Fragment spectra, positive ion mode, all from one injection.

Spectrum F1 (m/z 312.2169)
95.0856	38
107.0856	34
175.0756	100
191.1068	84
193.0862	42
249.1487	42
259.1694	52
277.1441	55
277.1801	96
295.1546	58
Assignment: The ion is C17H30NO4+. tR 7.9 min.
Annotated peaks: 95.0856: C7H11+; 107.0856: C8H11+; 249.1487: C15H21O3+ (loss of C2H9NO); 259.1694: C17H23O2+ (loss of 2 H2O + NH3); 277.1801: C17H25O3+ (loss of H2O + NH3)

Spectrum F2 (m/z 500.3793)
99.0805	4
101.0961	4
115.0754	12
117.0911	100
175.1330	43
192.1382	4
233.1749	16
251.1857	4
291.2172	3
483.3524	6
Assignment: Likely PPG (8), CC(O)COC(C)COC(C)COC(C)COC(C)COC(C)COC(C)COC(C)CO (C24H50O9, [M+NH4]+). Class: Organooxygen compounds. tR 7.9 min.
Annotated peaks: 99.0805: C6H11O+; 115.0754: C6H11O2+; 117.0911: C6H13O2+; 175.1330: C9H19O3+; 233.1749: C12H25O4+; 483.3524: C24H51O9+ (loss of NH3)
Chance of each structure for C24H50O9 [M+NH4]+: PPG (8), CC(O)COC(C)COC(C)COC(C)COC(C)COC(C)COC(C)COC(C)CO, p=77%; OCCCOCCCOCCCOCCCOCCCOCCCOCCCOCCCO, p=5%; CC(O)COC(C)COC(C)COC(C)COCC(C)OCC(C)OCC(C)OCC(C)O, p=4%; none of these, p=14%

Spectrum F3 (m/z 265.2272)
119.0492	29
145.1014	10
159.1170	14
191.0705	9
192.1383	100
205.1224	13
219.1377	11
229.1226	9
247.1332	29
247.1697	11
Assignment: Tentative composition C16H29N2O+. This spectrum alone may not be enough to confirm it. tR 7.9 min.
Annotated peaks: 119.0492: C8H7O+ (loss of C8H22N2); 145.1014: C11H13+ (loss of C5H16N2O); 192.1383: C12H18NO+ (loss of C4H11N)

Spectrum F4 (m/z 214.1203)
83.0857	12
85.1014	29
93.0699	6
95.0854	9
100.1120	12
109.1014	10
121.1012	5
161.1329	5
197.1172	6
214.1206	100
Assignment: Tentative composition C12H17NNaO+. This scan alone may not settle the call. tR 8.0 min.
Annotated peaks: 83.0857: C6H11+ (loss of C6H6NNaO); 85.1014: C6H13+ (loss of C6H4NNaO); 93.0699: C7H9+ (loss of C5H8NNaO); 95.0854: C7H11+ (loss of C5H6NNaO); 100.1120: C6H14N+ (loss of C6H3NaO); 109.1014: C8H13+ (loss of C4H4NNaO); 121.1012: C9H13+ (loss of C3H4NNaO); 161.1329: C12H17+ (loss of NNaO); 197.1172: C12H16NNa+•; 214.1206: C12H17NNaO+ (precursor)

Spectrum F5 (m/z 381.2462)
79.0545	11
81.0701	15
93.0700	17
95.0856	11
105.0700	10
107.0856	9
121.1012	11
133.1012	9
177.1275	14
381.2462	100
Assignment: Fragments with one fitting formula: 133.1012 C10H13+, 121.1012 C9H13+, 107.0856 C8H11+, 105.0700 C8H9+, 95.0856 C7H11+, 93.0700 C7H9+, 81.0701 C6H9+, 79.0545 C6H7+. Formula candidates: C22H37O3S+ 0.33. tR 8.0 min.

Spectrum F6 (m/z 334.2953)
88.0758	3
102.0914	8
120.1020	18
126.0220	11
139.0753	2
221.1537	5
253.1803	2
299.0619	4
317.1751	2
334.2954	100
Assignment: Tentative composition C18H40NO4+. tR 8.1 min.
Annotated peaks: 88.0758: C4H10NO+; 102.0914: C5H12NO+; 120.1020: C5H14NO2+; 139.0753: C8H11O2+ (loss of C10H29NO2); 334.2954: C18H40NO4+ (precursor)
Chance of each structure for C18H40NO4 [M]+: CCCCCCCCCCOCC(O)C[N+](C)(CCO)CCO, p=12%; none of these, p=88%

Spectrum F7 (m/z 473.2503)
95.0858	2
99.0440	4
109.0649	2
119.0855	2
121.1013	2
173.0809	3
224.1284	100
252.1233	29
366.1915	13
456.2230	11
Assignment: Losses from the precursor: NH3 to 456.2230. Formula candidates: C23H41N2O4S2+ 0.56; C22H37N2O9+ 0.42. Assuming C23H41N2O4S2+: assigned ions: 456.2230 C23H38NO4S2+, 366.1915 C20H32NOS2+, 252.1233 C13H18NO4+, 224.1284 C12H18NO3+, 99.0440 C5H7O2+. tR 8.1 min.

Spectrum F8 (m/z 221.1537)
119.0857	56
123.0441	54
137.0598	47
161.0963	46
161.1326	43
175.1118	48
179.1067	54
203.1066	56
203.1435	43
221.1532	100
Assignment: The ion is C14H21O2+. tR 8.2 min.
Annotated peaks: 119.0857: C9H11+ (loss of C5H10O2); 123.0441: C7H7O2+ (loss of C7H14); 137.0598: C8H9O2+ (loss of C6H12); 161.0963: C11H13O+ (loss of C3H8O); 161.1326: C12H17+ (loss of C2H4O2); 175.1118: C12H15O+ (loss of C2H6O); 179.1067: C11H15O2+ (loss of C3H6); 203.1435: C14H19O+ (loss of H2O); 221.1532: C14H21O2+ (precursor)

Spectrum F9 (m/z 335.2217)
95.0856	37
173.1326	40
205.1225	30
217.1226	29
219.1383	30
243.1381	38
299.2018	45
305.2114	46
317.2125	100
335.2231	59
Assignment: C20H31O4+; most likely C20H30O4 as [M+H]+. No structure assigned. tR 8.2 min.
Annotated peaks: 95.0856: C7H11+; 173.1326: C13H17+ (loss of C7H14O4); 205.1225: C13H17O2+ (loss of C7H14O2); 217.1226: C14H17O2+ (loss of C6H14O2); 219.1383: C14H19O2+ (loss of C6H12O2); 305.2114: C19H29O3+ (loss of CH2O); 335.2231: C20H31O4+ (precursor)

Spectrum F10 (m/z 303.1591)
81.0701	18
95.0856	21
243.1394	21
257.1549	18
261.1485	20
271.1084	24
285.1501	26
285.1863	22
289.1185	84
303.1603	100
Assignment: Reads as calcium adduct ion (CaC12H27N2O4+). tR 8.2 min.

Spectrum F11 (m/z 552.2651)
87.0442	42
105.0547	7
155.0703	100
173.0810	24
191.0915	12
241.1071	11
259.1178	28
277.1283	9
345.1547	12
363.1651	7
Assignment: Likely CC(O)CC(=O)OC(C)CC(=O)OC(C)CC(=O)OC(C)CC(=O)OC(C)CC(=O)OC(C)CC(=O)O (C24H38O13, [M+NH4]+). Class: Carboxylic acids and derivatives. tR 8.2 min.
Annotated peaks: 87.0442: C4H7O2+; 105.0547: C4H9O3+; 155.0703: C8H11O3+; 173.0810: C8H13O4+; 191.0915: C8H15O5+; 241.1071: C12H17O5+; 259.1178: C12H19O6+; 277.1283: C12H21O7+; 345.1547: C16H25O8+; 363.1651: C16H27O9+ (loss of C8H15NO4)
Chance of each structure for C24H38O13 [M+NH4]+: CC(O)CC(=O)OC(C)CC(=O)OC(C)CC(=O)OC(C)CC(=O)OC(C)CC(=O)OC(C)CC(=O)O, p=76%; none of these, p=24%

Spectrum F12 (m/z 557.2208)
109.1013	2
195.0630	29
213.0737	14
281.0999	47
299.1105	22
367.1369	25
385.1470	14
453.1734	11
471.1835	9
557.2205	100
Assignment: Likely CC(O)CC(=O)OC(C)CC(=O)OC(C)CC(=O)OC(C)CC(=O)OC(C)CC(=O)OC(C)CC(=O)O (C24H38O13, [M+Na]+). tR 8.2 min.
Annotated peaks: 195.0630: C8H12NaO4+; 213.0737: C8H14NaO5+; 281.0999: C12H18NaO6+; 299.1105: C12H20NaO7+; 367.1369: C16H24NaO8+ (loss of C8H14O5); 385.1470: C16H26NaO9+ (loss of C8H12O4); 453.1734: C20H30NaO10+ (loss of C4H8O3); 471.1835: C20H32NaO11+ (loss of C4H6O2); 557.2205: C24H38NaO13+ (precursor)
Chance of each structure for C24H38O13 [M+Na]+: CC(O)CC(=O)OC(C)CC(=O)OC(C)CC(=O)OC(C)CC(=O)OC(C)CC(=O)OC(C)CC(=O)O, p=79%; none of these, p=21%

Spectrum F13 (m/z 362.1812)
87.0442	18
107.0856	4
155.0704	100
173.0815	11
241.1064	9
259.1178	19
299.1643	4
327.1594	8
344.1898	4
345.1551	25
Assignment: [M+NH4]+ of C16H24O8; best candidate, uncertain: CC1CC(=O)OC(C)CC(=O)OC(C)CC(=O)OC(C)CC(=O)O1. tR 8.3 min.
Annotated peaks: 87.0442: C4H7O2+; 155.0704: C8H11O3+; 173.0815: C8H13O4+ (loss of C8H15NO4); 241.1064: C12H17O5+ (loss of C4H11NO3); 259.1178: C12H19O6+ (loss of C4H9NO2); 345.1551: C16H25O8+ (loss of NH3)
Chance of each structure for C16H24O8 [M+NH4]+: CC1CC(=O)OC(C)CC(=O)OC(C)CC(=O)OC(C)CC(=O)O1, p=52%; none of these, p=48%

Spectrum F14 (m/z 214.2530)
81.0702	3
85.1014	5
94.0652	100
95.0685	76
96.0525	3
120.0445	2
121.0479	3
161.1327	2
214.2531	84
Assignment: The ion is C14H32N+. tR 8.4 min.

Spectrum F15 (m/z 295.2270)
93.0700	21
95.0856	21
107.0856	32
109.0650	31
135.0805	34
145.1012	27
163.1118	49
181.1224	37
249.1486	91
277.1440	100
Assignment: Tentative composition C18H31O3+. tR 8.4 min.
Annotated peaks: 93.0700: C7H9+; 95.0856: C7H11+; 107.0856: C8H11+ (loss of C10H20O3); 109.0650: C7H9O+ (loss of C11H22O2); 135.0805: C9H11O+ (loss of C9H20O2); 145.1012: C11H13+ (loss of C7H18O3); 163.1118: C11H15O+ (loss of C7H16O2); 181.1224: C11H17O2+ (loss of C7H14O)

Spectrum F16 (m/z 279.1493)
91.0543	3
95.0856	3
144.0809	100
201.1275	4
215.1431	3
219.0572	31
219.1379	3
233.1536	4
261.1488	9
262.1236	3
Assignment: [M+H]+ of C18H18N2O; best candidate, uncertain: N-[2-(1H-indol-3-yl)ethyl]-2-phenylacetamide, O=C(Cc1ccccc1)NCCc1c[nH]c2ccccc12. tR 8.5 min.
Annotated peaks: 144.0809: C10H10N+ (loss of C8H9NO)
Chance of each structure for C18H18N2O [M+H]+: N-[2-(1H-indol-3-yl)ethyl]-2-phenylacetamide, O=C(Cc1ccccc1)NCCc1c[nH]c2ccccc12, p=61%; none of these, p=39%

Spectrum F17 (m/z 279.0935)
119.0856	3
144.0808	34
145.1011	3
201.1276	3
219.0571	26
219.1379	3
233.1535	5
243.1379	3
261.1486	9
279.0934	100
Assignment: Tentative composition C18H16OP+. tR 8.5 min.

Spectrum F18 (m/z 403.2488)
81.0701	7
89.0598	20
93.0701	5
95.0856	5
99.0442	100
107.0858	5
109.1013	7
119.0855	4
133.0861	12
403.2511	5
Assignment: Fragments with one fitting formula: 133.0861 C6H13O3+, 109.1013 C8H13+, 107.0858 C8H11+, 99.0442 C5H7O2+, 89.0598 C4H9O2+, 81.0701 C6H9+. Formula candidates: C24H35O5+ 0.43. tR 8.5 min.

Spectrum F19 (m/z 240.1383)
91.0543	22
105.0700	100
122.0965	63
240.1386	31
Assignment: Likely 2-phenyl-N-(2-phenylethyl)acetamide, O=C(Cc1ccccc1)NCCc1ccccc1 (C16H17NO, [M+H]+). tR 8.5 min.
Annotated peaks: 91.0543: C7H7+ benzyl/tropylium; 105.0700: C8H9+ (piece *CCc1ccccc1); 122.0965: C8H12N+ (piece *NCCc1ccccc1); 240.1386: C16H18NO+ (precursor)
Chance of each structure for C16H17NO [M+H]+: 2-phenyl-N-(2-phenylethyl)acetamide, O=C(Cc1ccccc1)NCCc1ccccc1, p=72%; none of these, p=28%

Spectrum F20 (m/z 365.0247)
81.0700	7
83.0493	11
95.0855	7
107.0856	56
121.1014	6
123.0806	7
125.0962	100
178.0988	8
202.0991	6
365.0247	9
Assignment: Fragments with one fitting formula: 125.0962 C8H13O+, 123.0806 C8H11O+, 121.1014 C9H13+, 107.0856 C8H11+, 95.0855 C7H11+, 83.0493 C5H7O+, 81.0700 C6H9+. Formula candidates: C14H14BrN4O3+ 0.11; C17H14ClO5S+ 0.10. tR 8.6 min.

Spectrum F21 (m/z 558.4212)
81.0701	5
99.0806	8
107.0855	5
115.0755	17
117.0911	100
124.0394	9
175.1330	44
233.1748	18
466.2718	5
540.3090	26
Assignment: Likely PPG (9), CC(O)COC(C)COC(C)COC(C)COC(C)COC(C)COC(C)COC(C)COC(C)CO or a close isomer (C27H56O10, [M+NH4]+). tR 8.7 min.
Annotated peaks: 81.0701: C6H9+; 99.0806: C6H11O+; 107.0855: C8H11+; 115.0755: C6H11O2+; 117.0911: C6H13O2+; 175.1330: C9H19O3+; 233.1748: C12H25O4+
Chance of each structure for C27H56O10 [M+NH4]+: PPG (9), CC(O)COC(C)COC(C)COC(C)COC(C)COC(C)COC(C)COC(C)COC(C)CO, p=37%; none of these, p=63%

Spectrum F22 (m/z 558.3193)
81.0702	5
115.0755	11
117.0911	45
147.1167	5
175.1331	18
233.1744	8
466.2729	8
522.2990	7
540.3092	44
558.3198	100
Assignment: Losses from the precursor: H2O to 540.3092, 2 H2O to 522.2990. Formula candidates: C28H49NO8P+ 0.75; C33H45NNaO5+ 0.19. The first would be C28H48NO8P as [M+H]+. Assuming C28H49NO8P+: peaks explained: 540.3092 C28H47NO7P+, 522.2990 C28H45NO6P+, 466.2729 C25H41NO5P+, 233.1744 C12H25O4+, 175.1331 C9H19O3+, 147.1167 C11H15+, 117.0911 C6H13O2+, 115.0755 C6H11O2+, 81.0702 C6H9+. tR 8.7 min.

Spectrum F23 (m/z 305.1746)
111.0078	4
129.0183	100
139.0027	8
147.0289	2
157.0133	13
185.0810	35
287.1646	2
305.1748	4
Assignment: The ion is C18H25O4+. This scan alone may not settle the call. tR 8.7 min.
Annotated peaks: 111.0078: C5H3O3+ (loss of C13H22O); 129.0183: C5H5O4+ (loss of C13H20); 185.0810: C9H13O4+ (loss of C9H12); 305.1748: C18H25O4+ (precursor)

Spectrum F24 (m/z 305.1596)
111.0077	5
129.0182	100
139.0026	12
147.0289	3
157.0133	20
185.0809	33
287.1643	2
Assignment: Tentatively 1,3-Dibutyl citrate, CCCCOC(=O)CC(O)(CC(=O)OCCCC)C(=O)O or a related isomer (C14H24O7, [M+H]+). Class: Carboxylic acids and derivatives. tR 8.7 min.
Annotated peaks: 111.0077: C5H3O3+ (loss of C9H22O4); 129.0182: C5H5O4+ (loss of C9H20O3); 157.0133: C6H5O5+ (loss of C8H20O2); 185.0809: C9H13O4+ (loss of C5H12O3)

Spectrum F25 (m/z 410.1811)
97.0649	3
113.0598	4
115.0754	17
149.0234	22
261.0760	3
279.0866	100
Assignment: C20H28NO8+; most likely C20H24O8 as [M+NH4]+. No structure assigned. tR 8.7 min.
Annotated peaks: 113.0598: C6H9O2+; 115.0754: C6H11O2+; 149.0234: C8H5O3+; 279.0866: C14H15O6+ (loss of C6H13NO2)

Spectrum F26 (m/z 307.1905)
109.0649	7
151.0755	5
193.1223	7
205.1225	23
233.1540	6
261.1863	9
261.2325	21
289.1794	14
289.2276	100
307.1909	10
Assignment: The ion is C18H27O4+. Much of the strong signal is not assigned to this ion. tR 8.8 min.

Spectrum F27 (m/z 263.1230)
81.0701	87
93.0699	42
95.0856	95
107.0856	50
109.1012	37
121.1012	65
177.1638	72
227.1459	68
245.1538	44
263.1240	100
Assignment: Losses from the precursor: HCl to 227.1459. Fragments with one fitting formula: 121.1012 C9H13+, 109.1012 C8H13+, 107.0856 C8H11+, 95.0856 C7H11+, 93.0699 C7H9+, 81.0701 C6H9+. tR 8.9 min.

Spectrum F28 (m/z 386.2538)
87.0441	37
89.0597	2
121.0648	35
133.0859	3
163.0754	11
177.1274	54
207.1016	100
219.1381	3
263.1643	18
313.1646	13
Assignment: Likely Cc1cc(CCC(=O)OCCOCCOCCO)cc(C(C)(C)C)c1O (C20H32O6, [M+NH4]+). tR 8.9 min.
Annotated peaks: 87.0441: C4H7O2+; 121.0648: C8H9O+; 163.0754: C10H11O2+; 177.1274: C12H17O+ (piece *Cc1cc(C)c(O)c(C(C)(C)C)c1); 207.1016: C12H15O3+ (loss of C8H21NO3); 313.1646: C16H25O6+ (piece *c1cc(CCC(=O)OCCOCCOCCO)cc(C)c1O)
Chance of each structure for C20H32O6 [M+NH4]+: Cc1cc(CCC(=O)OCCOCCOCCO)cc(C(C)(C)C)c1O, p=80%; none of these, p=20%

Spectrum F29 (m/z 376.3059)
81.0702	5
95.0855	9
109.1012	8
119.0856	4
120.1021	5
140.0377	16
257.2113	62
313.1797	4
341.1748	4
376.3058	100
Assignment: Tentative composition C20H42NO5+. This scan alone may not settle the call. tR 8.9 min.
Annotated peaks: 81.0702: C6H9+; 95.0855: C7H11+; 109.1012: C8H13+; 119.0856: C9H11+; 257.2113: C15H29O3+ (loss of C5H13NO2); 376.3058: C20H42NO5+ (precursor)

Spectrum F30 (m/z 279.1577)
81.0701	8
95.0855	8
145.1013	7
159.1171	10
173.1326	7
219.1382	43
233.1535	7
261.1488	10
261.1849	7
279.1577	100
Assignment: C16H23O4+; most likely C16H22O4 as [M+H]+. No structure assigned. tR 8.9 min.
Annotated peaks: 81.0701: C6H9+ (loss of C10H14O4); 95.0855: C7H11+ (loss of C9H12O4); 145.1013: C11H13+ (loss of C5H10O4); 159.1171: C12H15+ (loss of C4H8O4); 173.1326: C13H17+ (loss of C3H6O4); 219.1382: C14H19O2+ (loss of C2H4O2); 233.1535: C15H21O2+ (loss of CH2O2); 261.1488: C16H21O3+ (loss of H2O); 279.1577: C16H23O4+ (precursor)

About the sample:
Source given for the study: environmental samples
Acquired on: Q Exactive
Study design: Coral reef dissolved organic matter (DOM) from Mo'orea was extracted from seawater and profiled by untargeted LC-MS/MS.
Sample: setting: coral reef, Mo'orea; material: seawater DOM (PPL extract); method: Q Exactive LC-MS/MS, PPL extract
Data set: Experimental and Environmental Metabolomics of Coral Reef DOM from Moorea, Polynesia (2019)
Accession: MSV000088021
